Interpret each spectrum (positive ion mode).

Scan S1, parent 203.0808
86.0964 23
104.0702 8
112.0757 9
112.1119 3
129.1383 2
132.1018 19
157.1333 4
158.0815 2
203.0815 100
Small ions: 158.0815 C7H12NO3+. Formula: undetermined. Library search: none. Retention time: 32 s.

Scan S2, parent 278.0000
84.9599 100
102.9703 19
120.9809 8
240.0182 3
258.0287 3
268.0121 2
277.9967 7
Likely inorganic or metal-containing ion. Retention time: 132 s.

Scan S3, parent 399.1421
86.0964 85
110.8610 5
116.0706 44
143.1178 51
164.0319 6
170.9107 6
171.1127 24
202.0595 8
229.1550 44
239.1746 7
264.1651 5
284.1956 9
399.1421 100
Small ions: 116.0706 C5H10NO2+, 86.0964 C5H12N+. Possible markers: 86.0964 (leucine or isoleucine immonium). Candidate ion formulas, none certain: C17H23N2O9+ (score 0.09, explains 81%). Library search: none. Retention time: 150 s.

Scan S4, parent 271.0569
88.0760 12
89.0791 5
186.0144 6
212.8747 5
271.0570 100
Composition C13H12NaO5+; not identified further. Another ion of the same compound would help confirm this. Retention time: 174 s.

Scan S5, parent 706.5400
81.0699 13 C6H9+
83.0858 11 C6H11+
85.1011 4
93.0699 2
95.0855 15 C7H11+
97.1013 6 C7H13+
109.1011 10 C8H13+
121.1013 3
123.1163 3
135.1164 3
169.0263 3
577.5184 100 C37H69O4+ loss of CH8NO4P
C38H77NO8P+; most likely C38H73O8P as [M+NH4]+. No structure assigned. Retention time: 315 s.
Chance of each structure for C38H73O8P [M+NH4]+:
- CCCCCCCCC=CCCCCCCCC(=O)OC(COC(=O)CCCCCCCCCCCCCCC)COP(=O)(O)OC: 0.30
- CCCCCCCCCC=CCCCCCCCC(=O)OC(COC(=O)CCCCCCCCCCCCCC)COP(=O)(O)OC: 0.04
- CCCCCCCC=CCCCCCCCC(=O)OC(COC(=O)CCCCCCCCCCCCCCCC)COP(=O)(O)OC: 0.03
- CCCCCCCCC=CCCCCCCCCCC(=O)OC(COC(=O)CCCCCCCCCCCCC)COP(=O)(O)OC: 0.03
- CCCCCCCCC=CCCCCCCCC(=O)OCC(COP(=O)(O)OC)OC(=O)CCCCCCCCCCCCCCC (in silico): 0.03
- none of these: 0.57

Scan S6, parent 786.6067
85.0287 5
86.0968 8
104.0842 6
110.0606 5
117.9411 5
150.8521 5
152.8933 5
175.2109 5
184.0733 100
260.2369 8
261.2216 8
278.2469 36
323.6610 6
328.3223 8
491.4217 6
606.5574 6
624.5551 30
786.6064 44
Losses from the precursor: C6H10O5 to 624.5551. Small ions: 86.0968 C5H12N+, 85.0287 C4H5O2+. Formula: undetermined. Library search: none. Retention time: 423 s.

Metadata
Organism or sample type: Zea mays, Bacillus subtilis
Instrument: Q-Exactive
Preparation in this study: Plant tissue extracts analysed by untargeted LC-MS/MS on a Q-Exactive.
Time: time point T2
Material: root
Title: Corn Time Laps II
